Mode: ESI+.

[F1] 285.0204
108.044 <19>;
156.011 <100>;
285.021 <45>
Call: [M+H]+ of C10H9ClN4O2S, probably Sulfachloropyridazine, Nc1ccc(S(=O)(=O)Nc2ccc(Cl)nn2)cc1. Likely class: Benzene and substituted derivatives. Eluted at 2.2 min.
Ranked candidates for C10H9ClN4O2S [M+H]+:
- Sulfachloropyridazine, Nc1ccc(S(=O)(=O)Nc2ccc(Cl)nn2)cc1 0.90
- Sulfaclozine, Nc1ccc(S(=O)(=O)Nc2cncc(Cl)n2)cc1 0.04
- other 0.06
Annotated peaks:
- 108.044: C6H6NO+
- 156.011: C6H6NO2S+ from *S(=O)(=O)c1ccc(N)cc1
- 285.021: C10H10ClN4O2S+ (precursor)

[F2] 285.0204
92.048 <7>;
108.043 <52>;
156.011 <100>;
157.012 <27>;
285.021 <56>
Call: [M+H]+ of C10H9ClN4O2S; best candidate, uncertain: Sulfaclozine, Nc1ccc(S(=O)(=O)Nc2cncc(Cl)n2)cc1. Likely class: Benzene and substituted derivatives. A better scan would help confirm this. Eluted at 2.3 min.
Ranked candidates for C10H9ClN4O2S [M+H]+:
- Sulfaclozine, Nc1ccc(S(=O)(=O)Nc2cncc(Cl)n2)cc1 0.52
- Sulfachloropyridazine, Nc1ccc(S(=O)(=O)Nc2ccc(Cl)nn2)cc1 0.33
- other 0.15
Annotated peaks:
- 156.011: C6H6NO2S+
- 285.021: C10H10ClN4O2S+ (precursor)

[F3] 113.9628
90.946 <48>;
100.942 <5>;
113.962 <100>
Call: Likely inorganic or metal-containing ion. A better scan would help confirm this. Eluted at 2.6 min.

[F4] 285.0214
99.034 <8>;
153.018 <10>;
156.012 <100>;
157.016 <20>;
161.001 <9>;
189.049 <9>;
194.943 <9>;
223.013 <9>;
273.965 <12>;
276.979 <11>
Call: [M+H]+ of C10H9ClN4O2S; best candidate, uncertain: Sulfaclozine, Nc1ccc(S(=O)(=O)Nc2cncc(Cl)n2)cc1. Likely class: Benzene and substituted derivatives. Eluted at 2.3 min.
Ranked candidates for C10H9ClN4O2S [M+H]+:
- Sulfaclozine, Nc1ccc(S(=O)(=O)Nc2cncc(Cl)n2)cc1 0.56
- Sulfachloropyridazine, Nc1ccc(S(=O)(=O)Nc2ccc(Cl)nn2)cc1 0.28
- other 0.16
Annotated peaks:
- 156.012: C6H6NO2S+
- 189.049: C10H9N2S+ (HClN2O2 lost)

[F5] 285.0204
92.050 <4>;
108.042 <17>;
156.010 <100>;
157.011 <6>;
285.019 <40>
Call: [M+H]+ of C10H9ClN4O2S, probably Sulfachloropyridazine, Nc1ccc(S(=O)(=O)Nc2ccc(Cl)nn2)cc1. Likely class: Benzene and substituted derivatives. Eluted at 2.2 min.
Ranked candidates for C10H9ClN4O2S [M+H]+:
- Sulfachloropyridazine, Nc1ccc(S(=O)(=O)Nc2ccc(Cl)nn2)cc1 0.90
- Sulfaclozine, Nc1ccc(S(=O)(=O)Nc2cncc(Cl)n2)cc1 0.04
- other 0.06
Annotated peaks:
- 92.050: C6H6N+ from *c1ccc(N)cc1
- 285.019: C10H10ClN4O2S+ (precursor)

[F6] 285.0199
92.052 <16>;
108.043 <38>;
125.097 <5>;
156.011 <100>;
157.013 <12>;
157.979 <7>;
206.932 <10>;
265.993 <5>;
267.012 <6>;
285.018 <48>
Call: [M+H]+ of C10H9ClN4O2S, probably Sulfachloropyridazine, Nc1ccc(S(=O)(=O)Nc2ccc(Cl)nn2)cc1. Likely class: Benzene and substituted derivatives. Eluted at 2.3 min.
Ranked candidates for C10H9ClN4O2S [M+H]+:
- Sulfachloropyridazine, Nc1ccc(S(=O)(=O)Nc2ccc(Cl)nn2)cc1 0.88
- Sulfaclozine, Nc1ccc(S(=O)(=O)Nc2cncc(Cl)n2)cc1 0.04
- other 0.08
Annotated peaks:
- 156.011: C6H6NO2S+ from *S(=O)(=O)c1ccc(N)cc1
- 285.018: C10H10ClN4O2S+ (precursor)

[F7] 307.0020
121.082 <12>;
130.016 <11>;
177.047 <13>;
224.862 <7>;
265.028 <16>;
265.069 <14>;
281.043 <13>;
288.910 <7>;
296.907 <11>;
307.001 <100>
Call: Composition C10H9ClN4NaO2S+; not identified further. Another ion of the same compound would help confirm this. Eluted at 2.3 min.

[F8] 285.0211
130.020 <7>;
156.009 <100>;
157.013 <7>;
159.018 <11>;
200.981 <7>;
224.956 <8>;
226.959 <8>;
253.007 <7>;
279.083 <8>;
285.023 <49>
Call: [M+H]+ of C10H9ClN4O2S; best candidate, uncertain: Sulfachloropyridazine, Nc1ccc(S(=O)(=O)Nc2ccc(Cl)nn2)cc1. Likely class: Benzene and substituted derivatives. Eluted at 2.3 min.
Ranked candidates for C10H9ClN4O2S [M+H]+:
- Sulfachloropyridazine, Nc1ccc(S(=O)(=O)Nc2ccc(Cl)nn2)cc1 0.56
- Sulfaclozine, Nc1ccc(S(=O)(=O)Nc2cncc(Cl)n2)cc1 0.35
- other 0.09

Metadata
MS platform: maXis 4G
Run type: blank
Title: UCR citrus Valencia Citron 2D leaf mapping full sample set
